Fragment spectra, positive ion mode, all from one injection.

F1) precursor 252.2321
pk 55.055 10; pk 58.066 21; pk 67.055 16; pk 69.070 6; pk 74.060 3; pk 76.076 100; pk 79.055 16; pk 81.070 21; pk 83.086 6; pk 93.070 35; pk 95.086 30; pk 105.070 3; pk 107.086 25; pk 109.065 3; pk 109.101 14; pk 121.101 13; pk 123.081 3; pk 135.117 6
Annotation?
Fragments with one fitting formula: 109.101 C8H13+, 107.086 C8H11+, 95.086 C7H11+, 93.070 C7H9+, 83.086 C6H11+, 81.070 C6H9+, 79.055 C6H7+, 76.076 C3H10NO+, 69.070 C5H9+, 67.055 C5H7+. No confident formula. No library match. It comes off at 3.6 min.

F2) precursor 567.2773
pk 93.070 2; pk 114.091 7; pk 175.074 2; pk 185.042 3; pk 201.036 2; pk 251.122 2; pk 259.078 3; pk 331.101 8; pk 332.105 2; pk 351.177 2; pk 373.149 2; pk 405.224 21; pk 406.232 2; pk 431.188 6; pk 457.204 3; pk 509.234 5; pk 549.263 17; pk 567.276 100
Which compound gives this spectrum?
Fragments with one fitting formula: 114.091 C6H12NO+, 93.070 C7H9+. No confident formula. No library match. It comes off at 3.4 min.

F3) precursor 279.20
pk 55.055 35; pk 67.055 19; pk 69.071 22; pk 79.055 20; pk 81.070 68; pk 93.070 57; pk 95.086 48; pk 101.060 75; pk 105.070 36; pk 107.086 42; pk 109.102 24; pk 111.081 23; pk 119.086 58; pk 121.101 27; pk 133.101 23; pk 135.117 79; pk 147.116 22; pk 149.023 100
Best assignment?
Fragments with one fitting formula: 79.055 C6H7+, 67.055 C5H7+. No confident formula. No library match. It comes off at 3.6 min.

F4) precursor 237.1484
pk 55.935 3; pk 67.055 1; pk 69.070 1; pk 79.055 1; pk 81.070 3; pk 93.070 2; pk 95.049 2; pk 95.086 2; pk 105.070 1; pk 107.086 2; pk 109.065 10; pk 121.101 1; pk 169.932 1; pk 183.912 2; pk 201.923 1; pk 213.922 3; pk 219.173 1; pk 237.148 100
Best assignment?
Fragments with one fitting formula: 109.065 C7H9O+, 107.086 C8H11+, 105.070 C8H9+, 95.086 C7H11+, 95.049 C6H7O+, 93.070 C7H9+, 81.070 C6H9+, 79.055 C6H7+, 69.070 C5H9+, 67.055 C5H7+. No confident formula. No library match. It comes off at 3.6 min.

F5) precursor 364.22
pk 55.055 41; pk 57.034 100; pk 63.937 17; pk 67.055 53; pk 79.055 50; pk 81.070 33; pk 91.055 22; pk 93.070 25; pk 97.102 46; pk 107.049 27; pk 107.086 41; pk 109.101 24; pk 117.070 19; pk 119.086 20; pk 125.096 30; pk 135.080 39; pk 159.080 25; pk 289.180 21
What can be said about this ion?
Ion formula C21H31O5+; adduct and structure open. The selected precursor is its M+1 isotope peak. It comes off at 3.5 min.

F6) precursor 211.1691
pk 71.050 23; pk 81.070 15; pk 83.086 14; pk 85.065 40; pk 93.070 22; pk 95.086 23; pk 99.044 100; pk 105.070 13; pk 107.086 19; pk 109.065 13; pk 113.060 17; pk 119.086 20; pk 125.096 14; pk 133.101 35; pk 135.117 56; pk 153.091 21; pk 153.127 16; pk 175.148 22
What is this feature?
Fragments with one fitting formula: 153.127 C10H17O+, 125.096 C8H13O+, 113.060 C6H9O2+, 109.065 C7H9O+, 107.086 C8H11+, 99.044 C5H7O2+, 95.086 C7H11+, 93.070 C7H9+, 85.065 C5H9O+, 83.086 C6H11+, 81.070 C6H9+, 71.050 C4H7O+. No confident formula. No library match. It comes off at 3.4 min.

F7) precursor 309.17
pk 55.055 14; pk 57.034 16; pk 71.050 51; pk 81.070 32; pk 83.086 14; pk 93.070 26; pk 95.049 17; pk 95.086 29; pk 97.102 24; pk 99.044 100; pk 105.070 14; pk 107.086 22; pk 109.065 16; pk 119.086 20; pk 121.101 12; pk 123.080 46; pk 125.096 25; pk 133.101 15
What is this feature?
Fragments with one fitting formula: 125.096 C8H13O+, 123.080 C8H11O+, 119.086 C9H11+, 109.065 C7H9O+, 107.086 C8H11+, 105.070 C8H9+, 99.044 C5H7O2+, 97.102 C7H13+, 95.086 C7H11+, 95.049 C6H7O+, 93.070 C7H9+, 83.086 C6H11+, 81.070 C6H9+, 71.050 C4H7O+. No confident formula. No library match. It comes off at 3.6 min.

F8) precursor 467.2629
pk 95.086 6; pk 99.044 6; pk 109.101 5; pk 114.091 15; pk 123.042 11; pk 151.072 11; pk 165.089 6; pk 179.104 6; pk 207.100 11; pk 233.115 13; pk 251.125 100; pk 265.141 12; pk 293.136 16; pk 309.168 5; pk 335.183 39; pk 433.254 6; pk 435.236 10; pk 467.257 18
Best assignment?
Fragments with one fitting formula: 114.091 C6H12NO+, 109.101 C8H13+, 99.044 C5H7O2+, 95.086 C7H11+. No confident formula. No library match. It comes off at 3.4 min.

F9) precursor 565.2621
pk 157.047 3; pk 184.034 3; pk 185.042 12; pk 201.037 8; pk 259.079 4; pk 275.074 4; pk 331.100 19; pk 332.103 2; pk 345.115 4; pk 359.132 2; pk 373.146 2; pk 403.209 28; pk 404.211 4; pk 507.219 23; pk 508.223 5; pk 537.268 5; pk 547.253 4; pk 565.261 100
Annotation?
No confident formula. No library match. It comes off at 3.5 min.

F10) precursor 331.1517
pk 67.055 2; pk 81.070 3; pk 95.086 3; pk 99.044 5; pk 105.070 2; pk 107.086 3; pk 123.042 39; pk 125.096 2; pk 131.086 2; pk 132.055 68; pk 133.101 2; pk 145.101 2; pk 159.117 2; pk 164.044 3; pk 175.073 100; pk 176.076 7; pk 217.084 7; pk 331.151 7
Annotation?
Fragments with one fitting formula: 99.044 C5H7O2+. No confident formula. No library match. It comes off at 3.6 min.

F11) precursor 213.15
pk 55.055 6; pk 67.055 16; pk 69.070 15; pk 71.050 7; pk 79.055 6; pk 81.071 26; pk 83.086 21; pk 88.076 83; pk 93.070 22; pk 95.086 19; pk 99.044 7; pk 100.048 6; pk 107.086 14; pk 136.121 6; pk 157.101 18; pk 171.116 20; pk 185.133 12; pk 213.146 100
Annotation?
Fragments with one fitting formula: 157.101 C12H13+, 107.086 C8H11+, 99.044 C5H7O2+, 95.086 C7H11+, 93.070 C7H9+, 83.086 C6H11+, 79.055 C6H7+, 69.070 C5H9+, 67.055 C5H7+. No confident formula. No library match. It comes off at 3.4 min.

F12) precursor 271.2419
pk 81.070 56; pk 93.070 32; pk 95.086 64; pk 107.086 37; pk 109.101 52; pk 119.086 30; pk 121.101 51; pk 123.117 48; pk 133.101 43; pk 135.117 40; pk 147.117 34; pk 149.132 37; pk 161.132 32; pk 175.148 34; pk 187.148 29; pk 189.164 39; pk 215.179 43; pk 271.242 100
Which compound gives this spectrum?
Fragments with one fitting formula: 161.132 C12H17+, 149.132 C11H17+, 123.117 C9H15+, 119.086 C9H11+, 109.101 C8H13+, 107.086 C8H11+, 95.086 C7H11+, 93.070 C7H9+, 81.070 C6H9+. No confident formula. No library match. It comes off at 3.5 min.

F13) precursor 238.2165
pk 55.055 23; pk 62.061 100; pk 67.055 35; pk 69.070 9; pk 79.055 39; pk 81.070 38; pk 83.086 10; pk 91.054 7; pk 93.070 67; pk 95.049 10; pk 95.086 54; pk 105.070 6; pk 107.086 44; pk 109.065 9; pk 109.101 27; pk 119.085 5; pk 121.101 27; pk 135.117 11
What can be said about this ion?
Fragments with one fitting formula: 109.101 C8H13+, 109.065 C7H9O+, 107.086 C8H11+, 95.086 C7H11+, 95.049 C6H7O+, 93.070 C7H9+, 83.086 C6H11+, 81.070 C6H9+, 79.055 C6H7+, 69.070 C5H9+. No confident formula. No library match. It comes off at 3.5 min.

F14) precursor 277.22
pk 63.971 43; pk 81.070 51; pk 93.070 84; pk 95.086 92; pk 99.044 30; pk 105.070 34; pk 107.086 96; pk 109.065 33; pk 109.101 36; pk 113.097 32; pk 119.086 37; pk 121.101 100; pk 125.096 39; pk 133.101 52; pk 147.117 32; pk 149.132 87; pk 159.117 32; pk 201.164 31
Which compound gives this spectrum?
No confident formula. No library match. It comes off at 3.4 min.

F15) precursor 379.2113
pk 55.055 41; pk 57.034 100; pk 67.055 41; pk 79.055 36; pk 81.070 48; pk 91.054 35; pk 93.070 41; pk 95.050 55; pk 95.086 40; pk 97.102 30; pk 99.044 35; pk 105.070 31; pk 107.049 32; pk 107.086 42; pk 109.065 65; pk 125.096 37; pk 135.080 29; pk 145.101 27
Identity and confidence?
Fragments with one fitting formula: 135.080 C9H11O+, 125.096 C8H13O+, 109.065 C7H9O+, 107.086 C8H11+, 107.049 C7H7O+, 105.070 C8H9+, 99.044 C5H7O2+, 97.102 C7H13+, 95.086 C7H11+, 95.050 C6H7O+, 93.070 C7H9+, 91.054 C7H7+, 81.070 C6H9+, 79.055 C6H7+, 67.055 C5H7+. Possible markers: 91.054 (benzyl or tropylium). No confident formula. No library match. It comes off at 3.4 min.

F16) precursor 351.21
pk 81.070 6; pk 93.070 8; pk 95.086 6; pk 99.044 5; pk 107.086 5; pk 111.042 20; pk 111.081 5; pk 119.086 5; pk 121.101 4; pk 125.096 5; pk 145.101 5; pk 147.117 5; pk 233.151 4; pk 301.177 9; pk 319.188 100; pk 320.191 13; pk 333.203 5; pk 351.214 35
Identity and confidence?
Fragments with one fitting formula: 119.086 C9H11+, 95.086 C7H11+, 93.070 C7H9+, 81.070 C6H9+. No confident formula. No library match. It comes off at 3.6 min.

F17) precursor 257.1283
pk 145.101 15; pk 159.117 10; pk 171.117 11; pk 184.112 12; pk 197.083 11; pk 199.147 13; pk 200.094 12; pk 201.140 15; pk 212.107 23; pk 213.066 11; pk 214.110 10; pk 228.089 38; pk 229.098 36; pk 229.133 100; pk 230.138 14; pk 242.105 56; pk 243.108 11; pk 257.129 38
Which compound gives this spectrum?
Fragments with one fitting formula: 171.117 C13H15+. No confident formula. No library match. It comes off at 3.5 min.

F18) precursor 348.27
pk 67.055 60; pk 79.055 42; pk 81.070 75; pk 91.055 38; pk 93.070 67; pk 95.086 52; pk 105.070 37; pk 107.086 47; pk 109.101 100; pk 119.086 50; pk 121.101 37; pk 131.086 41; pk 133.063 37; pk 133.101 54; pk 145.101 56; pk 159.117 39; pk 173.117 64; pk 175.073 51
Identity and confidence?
Fragments with one fitting formula: 131.086 C10H11+, 119.086 C9H11+, 109.101 C8H13+, 107.086 C8H11+, 105.070 C8H9+, 95.086 C7H11+, 93.070 C7H9+, 91.055 C7H7+, 81.070 C6H9+, 79.055 C6H7+. Possible markers: 91.055 (benzyl or tropylium). No confident formula. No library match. It comes off at 3.6 min.

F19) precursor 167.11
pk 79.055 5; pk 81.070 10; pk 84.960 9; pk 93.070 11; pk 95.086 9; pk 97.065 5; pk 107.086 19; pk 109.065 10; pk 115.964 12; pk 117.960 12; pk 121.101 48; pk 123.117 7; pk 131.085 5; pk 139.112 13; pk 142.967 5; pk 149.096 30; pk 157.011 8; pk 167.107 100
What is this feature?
No confident formula. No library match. It comes off at 3.6 min.

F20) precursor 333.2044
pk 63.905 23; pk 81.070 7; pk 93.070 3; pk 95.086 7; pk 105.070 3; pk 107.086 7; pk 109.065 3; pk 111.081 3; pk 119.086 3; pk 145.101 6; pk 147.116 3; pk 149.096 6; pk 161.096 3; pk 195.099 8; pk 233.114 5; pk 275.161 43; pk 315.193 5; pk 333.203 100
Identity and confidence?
Fragments with one fitting formula: 149.096 C10H13O+, 119.086 C9H11+, 111.081 C7H11O+, 109.065 C7H9O+, 107.086 C8H11+, 105.070 C8H9+, 95.086 C7H11+, 93.070 C7H9+, 81.070 C6H9+. No confident formula. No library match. It comes off at 3.4 min.

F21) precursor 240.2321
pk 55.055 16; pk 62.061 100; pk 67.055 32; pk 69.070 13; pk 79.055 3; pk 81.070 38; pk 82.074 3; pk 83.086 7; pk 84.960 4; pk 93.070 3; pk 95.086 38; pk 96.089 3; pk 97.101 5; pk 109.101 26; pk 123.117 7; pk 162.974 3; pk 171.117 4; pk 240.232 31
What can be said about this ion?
Fragments with one fitting formula: 123.117 C9H15+, 109.101 C8H13+, 95.086 C7H11+, 83.086 C6H11+, 81.070 C6H9+, 69.070 C5H9+, 67.055 C5H7+. No confident formula. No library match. It comes off at 3.6 min.

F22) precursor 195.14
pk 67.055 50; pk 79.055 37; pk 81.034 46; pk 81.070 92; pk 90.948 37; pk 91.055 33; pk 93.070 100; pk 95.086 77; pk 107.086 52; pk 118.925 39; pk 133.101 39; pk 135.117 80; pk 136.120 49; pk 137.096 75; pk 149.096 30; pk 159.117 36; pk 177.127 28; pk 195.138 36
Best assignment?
Fragments with one fitting formula: 107.086 C8H11+, 95.086 C7H11+, 93.070 C7H9+, 91.055 C7H7+, 81.070 C6H9+, 81.034 C5H5O+, 79.055 C6H7+, 67.055 C5H7+. Possible markers: 91.055 (benzyl or tropylium). No confident formula. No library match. It comes off at 3.4 min.

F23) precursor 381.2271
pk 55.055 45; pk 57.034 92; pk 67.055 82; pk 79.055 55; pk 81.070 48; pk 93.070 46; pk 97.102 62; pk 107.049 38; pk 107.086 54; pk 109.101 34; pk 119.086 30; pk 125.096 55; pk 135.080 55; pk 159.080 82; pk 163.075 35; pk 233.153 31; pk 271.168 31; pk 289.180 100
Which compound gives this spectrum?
Fragments with one fitting formula: 135.080 C9H11O+, 125.096 C8H13O+, 119.086 C9H11+, 109.101 C8H13+, 107.086 C8H11+, 107.049 C7H7O+, 97.102 C7H13+, 93.070 C7H9+, 81.070 C6H9+, 79.055 C6H7+, 67.055 C5H7+. No confident formula. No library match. It comes off at 3.5 min.

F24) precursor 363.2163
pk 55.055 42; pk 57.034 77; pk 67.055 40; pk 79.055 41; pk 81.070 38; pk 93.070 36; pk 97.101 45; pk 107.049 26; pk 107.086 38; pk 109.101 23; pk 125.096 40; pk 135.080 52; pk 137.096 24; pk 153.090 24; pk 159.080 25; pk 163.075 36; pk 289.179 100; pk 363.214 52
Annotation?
Fragments with one fitting formula: 159.080 C11H11O+, 137.096 C9H13O+, 135.080 C9H11O+, 125.096 C8H13O+, 109.101 C8H13+, 107.086 C8H11+, 107.049 C7H7O+, 97.101 C7H13+, 93.070 C7H9+, 81.070 C6H9+, 79.055 C6H7+, 67.055 C5H7+. No confident formula. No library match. It comes off at 3.4 min.

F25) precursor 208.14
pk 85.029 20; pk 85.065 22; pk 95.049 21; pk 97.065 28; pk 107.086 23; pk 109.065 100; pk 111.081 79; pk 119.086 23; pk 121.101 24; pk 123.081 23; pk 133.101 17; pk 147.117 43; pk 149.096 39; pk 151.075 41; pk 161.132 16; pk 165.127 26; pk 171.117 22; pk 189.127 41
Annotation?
No confident formula. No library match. It comes off at 3.5 min.

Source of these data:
Organism: Euphorbiaceae
MS platform: Q-Exactive Plus
Preparation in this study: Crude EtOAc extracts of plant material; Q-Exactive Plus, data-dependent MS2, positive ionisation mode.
Extract: ethyl acetate
Material: plant crude extract
Method: Q-Exactive Plus, ddMS2, positive mode
Setting: New Caledonia
Data set: New Caledonian Euphorbiaceae part1
